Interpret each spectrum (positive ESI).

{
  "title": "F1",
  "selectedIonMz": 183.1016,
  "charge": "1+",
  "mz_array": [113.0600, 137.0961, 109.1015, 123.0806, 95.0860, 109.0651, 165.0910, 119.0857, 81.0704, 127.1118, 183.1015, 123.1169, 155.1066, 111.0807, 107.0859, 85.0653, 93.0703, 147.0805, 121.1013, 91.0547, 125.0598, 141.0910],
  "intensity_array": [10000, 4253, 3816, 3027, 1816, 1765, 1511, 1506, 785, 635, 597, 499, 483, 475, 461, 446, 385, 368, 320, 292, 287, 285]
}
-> Composition C10H15O3+; not identified further. A better scan would help confirm this. It comes off at 4.8 min.
Peaks:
183.1015 C10H15O3+ (precursor)
165.0910 C10H13O2+ (H2O lost)
155.1066 C9H15O2+ (CO lost)
127.1118 C8H15O+ (C2O2 lost)
119.0857 C9H11+ (CH2O2 + H2O lost)
113.0600 C6H9O2+ (C4H6O lost)
111.0807 C7H11O+ (C3H4O2 lost)
109.1015 C8H13+ (C2H2O3 lost)
109.0651 C7H9O+ (C3H6O2 lost)
107.0859 C8H11+ (C2H4O3 lost)
95.0860 C7H11+ (C3H4O3 lost)
85.0653 C5H9O+ (C5H6O2 lost)
81.0704 C6H9+ (C4H6O3 lost)

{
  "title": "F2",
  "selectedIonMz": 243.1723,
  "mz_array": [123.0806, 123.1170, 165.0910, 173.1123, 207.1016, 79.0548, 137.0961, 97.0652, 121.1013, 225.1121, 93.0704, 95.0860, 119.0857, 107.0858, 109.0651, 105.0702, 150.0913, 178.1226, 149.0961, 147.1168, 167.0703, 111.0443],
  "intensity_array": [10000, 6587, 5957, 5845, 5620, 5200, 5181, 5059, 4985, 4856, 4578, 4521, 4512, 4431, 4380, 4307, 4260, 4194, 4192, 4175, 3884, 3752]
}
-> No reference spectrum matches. No confident formula. Fragments with one fitting formula: 149.0961 C10H13O+, 119.0857 C9H11+, 111.0443 C6H7O2+, 109.0651 C7H9O+, 107.0858 C8H11+, 105.0702 C8H9+, 97.0652 C6H9O+, 95.0860 C7H11+, 93.0704 C7H9+, 79.0548 C6H7+. It comes off at 4.9 min.

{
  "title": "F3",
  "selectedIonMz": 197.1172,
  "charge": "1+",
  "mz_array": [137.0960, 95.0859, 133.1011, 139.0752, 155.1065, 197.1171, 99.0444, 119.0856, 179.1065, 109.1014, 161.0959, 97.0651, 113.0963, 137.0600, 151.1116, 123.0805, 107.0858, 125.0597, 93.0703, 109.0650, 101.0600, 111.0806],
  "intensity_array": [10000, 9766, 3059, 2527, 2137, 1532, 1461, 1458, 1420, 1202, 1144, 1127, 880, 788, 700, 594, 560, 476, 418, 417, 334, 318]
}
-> C11H17O3+; most likely C11H16O3 as [M+H]+. No structure assigned. It comes off at 5.2 min.
Candidates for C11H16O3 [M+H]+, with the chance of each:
Loliolide, CC1(C)CC(O)CC2(C)OC(=O)C=C12 (29%)
none of these (71%)
Peaks:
197.1171 C11H17O3+ (precursor)
179.1065 C11H15O2+ (H2O lost)
161.0959 C11H13O+ (2 H2O lost)
155.1065 C9H15O2+ (C2H2O lost)
151.1116 C10H15O+ (CH2O2 lost)
137.0600 C8H9O2+ (C3H8O lost)
125.0597 C7H9O2+ (C4H8O lost)
119.0856 C9H11+ (C2H6O3 lost)
113.0963 C7H13O+ (C4H4O2 lost)
109.1014 C8H13+ (C3H4O3 lost)
109.0650 C7H9O+ (C4H8O2 lost)
107.0858 C8H11+ (C3H6O3 lost)
99.0444 C5H7O2+ (C6H10O lost)
97.0651 C6H9O+ (C5H8O2 lost)
95.0859 C7H11+ (C4H6O3 lost)
93.0703 C7H9+ (C4H8O3 lost)

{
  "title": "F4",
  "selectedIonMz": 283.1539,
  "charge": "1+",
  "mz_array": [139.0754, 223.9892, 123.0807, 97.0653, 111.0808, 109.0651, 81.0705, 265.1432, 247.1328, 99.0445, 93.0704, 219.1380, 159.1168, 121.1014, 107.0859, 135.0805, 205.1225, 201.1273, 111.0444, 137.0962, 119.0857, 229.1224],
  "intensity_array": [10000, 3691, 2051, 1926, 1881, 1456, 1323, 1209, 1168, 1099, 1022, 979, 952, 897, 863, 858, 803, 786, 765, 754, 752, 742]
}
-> C15H23O5+; most likely C15H22O5 as [M+H]+. No structure assigned. It comes off at 5.4 min.
Candidates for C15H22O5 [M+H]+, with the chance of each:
artemisinin, CC1CCC2C(C)C(=O)OC3OC4(C)CCC1C32OO4 (9%)
Mitibetaimol E, CC1(C)C=CC(=O)C2(C)OC2C(O)CC2(C)OC2C1O (6%)
CC1CCC2CC(=O)OC3(C)OC4(C)CCC1C23OO4 (5%)
none of these (80%)
Peaks:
265.1432 C15H21O4+ (H2O lost)
247.1328 C15H19O3+ (2 H2O lost)
229.1224 C15H17O2+ (3 H2O lost)
219.1380 C14H19O2+ (CH2O2 + H2O lost)
205.1225 C13H17O2+ (C2H6O3 lost)
201.1273 C14H17O+ (CH6O4 lost)
159.1168 C12H15+ (C3H8O5 lost)
135.0805 C9H11O+ (C6H12O4 lost)
119.0857 C9H11+ (C6H12O5 lost)
111.0808 C7H11O+ (C8H12O4 lost)
111.0444 C6H7O2+ (C9H16O3 lost)
109.0651 C7H9O+ (C8H14O4 lost)
107.0859 C8H11+ (C7H12O5 lost)
99.0445 C5H7O2+ (C10H16O3 lost)
97.0653 C6H9O+ (C9H14O4 lost)
93.0704 C7H9+ (C8H14O5 lost)
81.0705 C6H9+

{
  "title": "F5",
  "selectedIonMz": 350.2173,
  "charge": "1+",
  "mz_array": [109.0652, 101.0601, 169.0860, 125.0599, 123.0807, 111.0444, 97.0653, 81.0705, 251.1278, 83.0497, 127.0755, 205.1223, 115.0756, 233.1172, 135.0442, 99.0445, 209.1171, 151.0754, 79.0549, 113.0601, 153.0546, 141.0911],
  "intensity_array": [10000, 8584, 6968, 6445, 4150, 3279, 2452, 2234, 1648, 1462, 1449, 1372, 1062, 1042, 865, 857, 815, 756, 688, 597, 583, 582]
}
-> Best ion formula, uncertain: C16H32NO7+. The call may need more than this one scan. It comes off at 5.5 min.
Peaks:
251.1278 C14H19O4+ (C2H13NO3 lost)
233.1172 C14H17O3+ (C2H15NO4 lost)
205.1223 C13H17O2+ (C3H15NO5 lost)
169.0860 C9H13O3+ (C7H19NO4 lost)
153.0546 C8H9O3+ (C8H23NO4 lost)
151.0754 C9H11O2+ (C7H21NO5 lost)
141.0911 C8H13O2+
135.0442 C8H7O2+
127.0755 C7H11O2+
125.0599 C7H9O2+
115.0756 C6H11O2+
113.0601 C6H9O2+
111.0444 C6H7O2+
109.0652 C7H9O+
101.0601 C5H9O2+
99.0445 C5H7O2+
97.0653 C6H9O+
83.0497 C5H7O+
81.0705 C6H9+
79.0549 C6H7+

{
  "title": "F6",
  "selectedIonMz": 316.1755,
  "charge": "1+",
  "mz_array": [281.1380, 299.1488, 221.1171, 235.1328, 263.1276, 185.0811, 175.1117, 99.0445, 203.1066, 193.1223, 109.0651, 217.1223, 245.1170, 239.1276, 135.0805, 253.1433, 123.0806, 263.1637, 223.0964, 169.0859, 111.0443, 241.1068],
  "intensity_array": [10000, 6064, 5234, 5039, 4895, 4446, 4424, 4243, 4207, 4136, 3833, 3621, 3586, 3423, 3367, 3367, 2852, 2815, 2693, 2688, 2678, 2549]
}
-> C15H26NO6+; most likely C15H22O6 as [M+NH4]+. No structure assigned. It comes off at 5.6 min.
Peaks:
299.1488 C15H23O6+ (NH3 lost)
263.1276 C15H19O4+ (2 H2O + NH3 lost)
253.1433 C14H21O4+ (CH5NO2 lost)
245.1170 C15H17O3+ (H9NO3 lost)
241.1068 C12H17O5+ (C3H9NO lost)
239.1276 C13H19O4+ (C2H7NO2 lost)
235.1328 C14H19O3+ (CH7NO3 lost)
223.0964 C12H15O4+ (C3H11NO2 lost)
221.1171 C13H17O3+ (C2H9NO3 lost)
217.1223 C14H17O2+ (CH9NO4 lost)
203.1066 C13H15O2+ (C2H11NO4 lost)
193.1223 C12H17O2+ (C3H9NO4 lost)
185.0811 C9H13O4+ (C6H13NO2 lost)
175.1117 C12H15O+ (C3H11NO5 lost)
169.0859 C9H13O3+ (C6H13NO3 lost)
135.0805 C9H11O+ (C6H15NO5 lost)
111.0443 C6H7O2+
109.0651 C7H9O+
99.0445 C5H7O2+

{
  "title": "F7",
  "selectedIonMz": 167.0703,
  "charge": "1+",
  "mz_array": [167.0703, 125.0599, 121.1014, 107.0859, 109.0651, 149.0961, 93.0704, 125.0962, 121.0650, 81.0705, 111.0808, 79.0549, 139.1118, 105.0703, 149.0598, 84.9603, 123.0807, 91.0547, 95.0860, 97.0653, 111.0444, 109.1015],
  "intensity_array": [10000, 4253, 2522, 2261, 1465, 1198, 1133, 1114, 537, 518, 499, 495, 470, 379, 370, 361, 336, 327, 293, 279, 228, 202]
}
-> C9H11O3+; most likely C9H10O3 as [M+H]+. No structure assigned. It comes off at 5.6 min.
Peaks:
167.0703 C9H11O3+ (precursor)
149.0598 C9H9O2+ (H2O lost)
125.0599 C7H9O2+ (C2H2O lost)
121.0650 C8H9O+ (CH2O2 lost)
111.0808 C7H11O+ (C2O2 lost)
111.0444 C6H7O2+ (C3H4O lost)
109.0651 C7H9O+ (C2H2O2 lost)
105.0703 C8H9+ (CH2O3 lost)
97.0653 C6H9O+ (C3H2O2 lost)
95.0860 C7H11+ (C2O3 lost)
93.0704 C7H9+ (C2H2O3 lost)
91.0547 C7H7+ (C2H4O3 lost)
81.0705 C6H9+ (C3H2O3 lost)
79.0549 C6H7+ (C3H4O3 lost)

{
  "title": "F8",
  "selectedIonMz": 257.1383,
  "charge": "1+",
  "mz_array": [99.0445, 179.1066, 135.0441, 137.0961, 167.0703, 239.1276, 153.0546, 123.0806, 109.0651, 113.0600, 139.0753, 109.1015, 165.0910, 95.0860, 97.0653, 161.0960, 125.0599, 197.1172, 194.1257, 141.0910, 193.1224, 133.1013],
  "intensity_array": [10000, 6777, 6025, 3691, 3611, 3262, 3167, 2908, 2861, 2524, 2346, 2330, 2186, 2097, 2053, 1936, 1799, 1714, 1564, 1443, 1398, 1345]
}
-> C13H21O5+; most likely C13H20O5 as [M+H]+. No structure assigned. It comes off at 5.6 min.
Peaks:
239.1276 C13H19O4+ (H2O lost)
197.1172 C11H17O3+ (C2H4O2 lost)
193.1224 C12H17O2+ (CH2O2 + H2O lost)
179.1066 C11H15O2+ (C2H6O3 lost)
167.0703 C9H11O3+ (C4H10O2 lost)
165.0910 C10H13O2+ (C3H8O3 lost)
161.0960 C11H13O+ (C2H8O4 lost)
153.0546 C8H9O3+ (C5H12O2 lost)
141.0910 C8H13O2+ (C5H8O3 lost)
135.0441 C8H7O2+ (C5H14O3 lost)
125.0599 C7H9O2+ (C6H12O3 lost)
113.0600 C6H9O2+ (C7H12O3 lost)
109.1015 C8H13+ (C5H8O5 lost)
109.0651 C7H9O+ (C6H12O4 lost)
99.0445 C5H7O2+ (C8H14O3 lost)
97.0653 C6H9O+ (C7H12O4 lost)
95.0860 C7H11+ (C6H10O5 lost)

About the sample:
Source given for the study: environmental samples
MS platform: Q Exactive
Sample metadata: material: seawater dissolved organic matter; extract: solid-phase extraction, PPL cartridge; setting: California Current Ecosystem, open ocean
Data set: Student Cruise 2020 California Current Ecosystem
Keywords: DOM, Ocean, CCE
